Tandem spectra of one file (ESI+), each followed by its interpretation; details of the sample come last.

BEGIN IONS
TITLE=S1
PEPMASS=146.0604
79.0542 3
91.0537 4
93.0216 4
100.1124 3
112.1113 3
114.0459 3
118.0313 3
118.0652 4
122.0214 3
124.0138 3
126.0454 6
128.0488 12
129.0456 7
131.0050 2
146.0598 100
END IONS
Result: Composition C9H8NO+; not identified further. It comes off at 1.0 min.

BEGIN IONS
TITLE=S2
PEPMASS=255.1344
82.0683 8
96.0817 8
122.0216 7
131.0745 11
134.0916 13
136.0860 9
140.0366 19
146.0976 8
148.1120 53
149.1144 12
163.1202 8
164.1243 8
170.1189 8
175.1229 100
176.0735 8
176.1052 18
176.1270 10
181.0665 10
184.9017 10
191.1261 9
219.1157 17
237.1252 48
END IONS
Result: [M+H]+ of C12H18N2O4, probably pyrraline, NC(CCCCn1c(C=O)ccc1CO)C(=O)O. Class: Carboxylic acids and derivatives. (p = 0.79). It comes off at 1.2 min.
Peak assignments: 96.0817 C6H10N+; 146.0976 C10H12N+; 148.1120 C10H14N+; 170.1189 C9H16NO2+; 175.1229 C11H15N2+; 237.1252 C12H17N2O3+
Possible structures for C12H18N2O4 [M+H]+ (probability): pyrraline, NC(CCCCn1c(C=O)ccc1CO)C(=O)O, p=0.79; none of these, p=0.21

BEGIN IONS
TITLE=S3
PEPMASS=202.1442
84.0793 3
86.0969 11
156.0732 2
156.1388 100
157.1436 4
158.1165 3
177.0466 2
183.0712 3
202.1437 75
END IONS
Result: C10H20NO3+; most likely C10H19NO3 as [M+H]+. No structure assigned. This scan alone may not settle the call. (p = 0.85). It comes off at 0.6 min.
Peak assignments: 86.0969 C5H12N+; 156.1388 C9H18NO+; 202.1437 precursor

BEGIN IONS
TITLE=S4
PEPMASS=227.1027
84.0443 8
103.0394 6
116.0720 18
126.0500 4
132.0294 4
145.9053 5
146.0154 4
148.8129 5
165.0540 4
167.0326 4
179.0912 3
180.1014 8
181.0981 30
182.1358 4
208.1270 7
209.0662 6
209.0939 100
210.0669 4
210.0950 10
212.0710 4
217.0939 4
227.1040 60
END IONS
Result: C10H15N2O4+; most likely C10H14N2O4 as [M+H]+. No structure assigned. It comes off at 0.8 min.

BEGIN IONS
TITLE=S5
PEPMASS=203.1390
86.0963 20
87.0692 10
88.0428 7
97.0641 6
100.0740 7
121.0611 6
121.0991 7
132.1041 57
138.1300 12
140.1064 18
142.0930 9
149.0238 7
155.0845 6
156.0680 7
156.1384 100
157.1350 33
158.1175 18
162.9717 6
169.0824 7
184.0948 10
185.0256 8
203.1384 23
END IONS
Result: Composition C9H19N2O3+; not identified further. This scan alone may not settle the call. It comes off at 0.7 min.

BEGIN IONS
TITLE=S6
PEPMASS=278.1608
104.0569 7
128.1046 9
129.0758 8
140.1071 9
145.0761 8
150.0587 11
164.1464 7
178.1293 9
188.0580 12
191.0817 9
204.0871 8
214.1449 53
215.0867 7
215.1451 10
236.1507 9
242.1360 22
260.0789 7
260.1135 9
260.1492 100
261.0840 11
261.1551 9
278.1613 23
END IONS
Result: C12H24NO6+; most likely C12H23NO6 as [M+H]+. No structure assigned. This scan alone may not settle the call. (p = 0.89). It comes off at 0.6 min.
Peak assignments: 140.1071 C8H14NO+; 204.0871 C8H14NO5+; 214.1449 C11H20NO3+; 236.1507 C10H22NO5+; 260.1492 C12H22NO5+; 278.1613 precursor

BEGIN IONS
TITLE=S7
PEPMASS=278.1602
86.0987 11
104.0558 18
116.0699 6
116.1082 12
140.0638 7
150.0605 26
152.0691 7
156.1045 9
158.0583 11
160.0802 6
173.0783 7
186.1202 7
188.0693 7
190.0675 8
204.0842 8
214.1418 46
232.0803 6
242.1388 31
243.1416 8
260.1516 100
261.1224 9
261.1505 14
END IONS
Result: Composition C12H24NO6+; not identified further. This scan alone may not settle the call. It comes off at 0.6 min.

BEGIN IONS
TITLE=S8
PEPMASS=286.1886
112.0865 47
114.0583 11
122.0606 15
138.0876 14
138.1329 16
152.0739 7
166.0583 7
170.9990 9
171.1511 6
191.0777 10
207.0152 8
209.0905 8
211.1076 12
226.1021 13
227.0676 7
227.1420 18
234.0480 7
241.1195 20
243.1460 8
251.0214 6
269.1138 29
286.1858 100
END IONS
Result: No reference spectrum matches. Formula: undetermined. Fragments with one fitting formula: 122.0606 C7H8NO+, 112.0865 C5H10N3+. It comes off at 0.5 min.

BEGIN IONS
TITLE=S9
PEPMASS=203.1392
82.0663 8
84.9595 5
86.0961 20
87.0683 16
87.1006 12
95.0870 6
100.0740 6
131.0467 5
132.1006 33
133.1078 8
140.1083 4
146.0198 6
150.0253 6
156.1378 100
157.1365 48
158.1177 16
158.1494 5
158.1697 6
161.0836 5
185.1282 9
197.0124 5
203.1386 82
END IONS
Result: Composition C9H19N2O3+; not identified further. This scan alone may not settle the call. It comes off at 0.8 min.

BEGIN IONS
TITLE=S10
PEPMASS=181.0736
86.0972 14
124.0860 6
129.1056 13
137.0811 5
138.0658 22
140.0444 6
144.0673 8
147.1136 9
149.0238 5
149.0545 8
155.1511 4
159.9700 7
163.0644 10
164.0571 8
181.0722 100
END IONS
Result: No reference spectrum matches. Formula: undetermined. Precursor loses H2O to 163.0644. Fragments with one fitting formula: 138.0658 C6H8N3O+, 86.0972 C5H12N+. It comes off at 1.0 min.

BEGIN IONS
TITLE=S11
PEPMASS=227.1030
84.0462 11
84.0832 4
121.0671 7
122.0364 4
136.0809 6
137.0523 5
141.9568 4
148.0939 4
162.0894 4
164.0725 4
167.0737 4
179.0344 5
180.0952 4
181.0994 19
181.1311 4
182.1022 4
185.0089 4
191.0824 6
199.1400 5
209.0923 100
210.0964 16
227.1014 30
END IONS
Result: C10H15N2O4+; most likely C10H14N2O4 as [M+H]+. No structure assigned. (p = 0.72). It comes off at 0.8 min.
Peak assignments: 191.0824 C10H11N2O2+; 209.0923 C10H13N2O3+; 227.1014 precursor
Possible structures for C10H14N2O4 [M+H]+ (probability): Cyclo(Pro-Glu), O=C(O)CCC1NC(=O)C2CCCN2C1=O, p=0.07; Pelopurin B, O=C1N2CCCC2(O)C(=O)N2CCCC12O, p=0.05; none of these, p=0.88

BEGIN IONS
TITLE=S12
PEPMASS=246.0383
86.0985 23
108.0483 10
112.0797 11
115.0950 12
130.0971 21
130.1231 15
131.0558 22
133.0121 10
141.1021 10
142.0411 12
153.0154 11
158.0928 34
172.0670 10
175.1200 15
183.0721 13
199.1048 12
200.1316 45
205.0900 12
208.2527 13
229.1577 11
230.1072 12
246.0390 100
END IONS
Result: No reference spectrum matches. Formula: undetermined. It comes off at 0.6 min.

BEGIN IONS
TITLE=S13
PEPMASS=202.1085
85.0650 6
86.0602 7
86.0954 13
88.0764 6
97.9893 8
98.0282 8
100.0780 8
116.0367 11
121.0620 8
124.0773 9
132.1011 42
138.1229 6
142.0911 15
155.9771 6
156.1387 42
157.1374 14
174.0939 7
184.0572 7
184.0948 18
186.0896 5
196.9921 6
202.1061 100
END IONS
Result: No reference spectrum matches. Formula: undetermined. Fragments with one fitting formula: 88.0764 C4H10NO+, 86.0602 C4H8NO+. It comes off at 0.9 min.

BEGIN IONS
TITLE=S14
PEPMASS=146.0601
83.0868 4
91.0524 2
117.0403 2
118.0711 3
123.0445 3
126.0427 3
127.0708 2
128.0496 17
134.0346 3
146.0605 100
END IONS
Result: Composition C9H8NO+; not identified further. This scan alone may not settle the call. It comes off at 1.0 min.

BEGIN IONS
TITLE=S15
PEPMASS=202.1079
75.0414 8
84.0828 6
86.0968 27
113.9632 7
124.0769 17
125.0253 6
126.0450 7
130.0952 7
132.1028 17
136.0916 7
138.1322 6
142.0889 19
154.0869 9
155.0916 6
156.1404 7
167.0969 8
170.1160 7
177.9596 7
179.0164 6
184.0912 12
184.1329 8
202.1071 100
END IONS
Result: Ion formula probably C9H16NO4+. It comes off at 0.9 min.

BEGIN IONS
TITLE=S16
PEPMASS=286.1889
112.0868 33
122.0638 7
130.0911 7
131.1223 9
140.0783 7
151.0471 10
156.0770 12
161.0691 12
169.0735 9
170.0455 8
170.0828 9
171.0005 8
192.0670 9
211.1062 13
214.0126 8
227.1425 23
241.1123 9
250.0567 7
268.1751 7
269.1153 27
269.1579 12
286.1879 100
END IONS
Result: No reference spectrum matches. Formula: undetermined. Fragments with one fitting formula: 156.0770 C6H10N3O2+, 112.0868 C5H10N3+. It comes off at 0.6 min.

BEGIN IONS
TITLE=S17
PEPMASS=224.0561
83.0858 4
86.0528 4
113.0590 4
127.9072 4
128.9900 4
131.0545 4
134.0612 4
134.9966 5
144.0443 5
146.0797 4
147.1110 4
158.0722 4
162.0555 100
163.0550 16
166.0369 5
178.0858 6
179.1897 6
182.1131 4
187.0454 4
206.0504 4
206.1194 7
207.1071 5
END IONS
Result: Ion formula probably C10H10NO5+. (p = 0.59). It comes off at 0.6 min.
Peak assignments: 134.0612 C8H8NO+; 144.0443 C9H6NO+; 162.0555 C9H8NO2+

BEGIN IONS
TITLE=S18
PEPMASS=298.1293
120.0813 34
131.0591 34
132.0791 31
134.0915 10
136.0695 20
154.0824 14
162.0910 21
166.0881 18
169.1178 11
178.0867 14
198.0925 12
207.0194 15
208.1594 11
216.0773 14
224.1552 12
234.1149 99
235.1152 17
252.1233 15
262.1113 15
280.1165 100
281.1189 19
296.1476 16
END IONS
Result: Ion formula probably C14H20NO6+. It comes off at 0.7 min.

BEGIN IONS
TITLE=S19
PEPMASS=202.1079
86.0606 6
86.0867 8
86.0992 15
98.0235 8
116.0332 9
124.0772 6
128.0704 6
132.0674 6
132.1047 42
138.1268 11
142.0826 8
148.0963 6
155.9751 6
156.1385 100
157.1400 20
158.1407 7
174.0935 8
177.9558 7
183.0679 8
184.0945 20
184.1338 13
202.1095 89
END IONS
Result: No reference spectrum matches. Formula: undetermined. Fragments with one fitting formula: 148.0963 C6H14NO3+, 98.0235 C4H4NO2+, 86.0606 C4H8NO+. It comes off at 0.8 min.

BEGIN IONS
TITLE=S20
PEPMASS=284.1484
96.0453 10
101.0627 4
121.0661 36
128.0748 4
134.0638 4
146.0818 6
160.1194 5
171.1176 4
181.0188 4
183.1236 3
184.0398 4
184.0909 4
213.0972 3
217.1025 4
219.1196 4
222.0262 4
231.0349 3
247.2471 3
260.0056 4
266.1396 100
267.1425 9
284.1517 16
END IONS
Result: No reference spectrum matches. Formula: undetermined. Fragments with one fitting formula: 146.0818 C6H12NO3+, 96.0453 C5H6NO+. It comes off at 0.9 min.

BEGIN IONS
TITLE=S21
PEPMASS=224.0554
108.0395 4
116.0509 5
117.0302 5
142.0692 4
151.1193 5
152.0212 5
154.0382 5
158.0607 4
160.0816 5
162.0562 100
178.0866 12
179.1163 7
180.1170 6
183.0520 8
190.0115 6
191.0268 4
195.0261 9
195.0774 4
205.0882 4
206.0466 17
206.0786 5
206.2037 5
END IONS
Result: Ion formula probably C10H10NO5+. (p = 0.80). It comes off at 0.6 min.
Peak assignments: 162.0562 C9H8NO2+

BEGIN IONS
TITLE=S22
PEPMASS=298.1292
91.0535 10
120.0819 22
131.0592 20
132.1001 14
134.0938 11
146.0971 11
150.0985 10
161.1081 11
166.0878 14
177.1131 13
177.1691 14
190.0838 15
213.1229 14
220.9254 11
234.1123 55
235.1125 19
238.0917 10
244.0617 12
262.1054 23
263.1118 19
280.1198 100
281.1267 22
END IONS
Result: Ion formula probably C14H20NO6+. (p = 0.89). It comes off at 0.7 min.
Peak assignments: 91.0535 C7H7+; 120.0819 C8H10N+; 146.0971 C10H12N+; 177.1131 C8H17O4+; 234.1123 C13H16NO3+; 280.1198 C14H18NO5+; 281.1267 C14H19NO5+•
Possible structures for C14H19NO6 [M+H]+ (probability): COc1ccc(C=NC2C(O)OC(CO)C(O)C2O)cc1, p=0.09; CC1=C(C(=O)O)C(CCCCC(=O)O)C(C(=O)O)=C(C)N1, p=0.04; none of these, p=0.87

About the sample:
Species: Homo sapiens
Instrument: maXis impact HD
Preparation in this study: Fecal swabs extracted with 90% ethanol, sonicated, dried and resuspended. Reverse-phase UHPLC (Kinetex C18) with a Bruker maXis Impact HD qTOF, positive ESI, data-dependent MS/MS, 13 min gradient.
Material: stool (fecal swab)
Extract: 90% ethanol-water
Method: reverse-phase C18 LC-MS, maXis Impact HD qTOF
Data set: American Gut Phase 1 - Metabolomics
MassIVE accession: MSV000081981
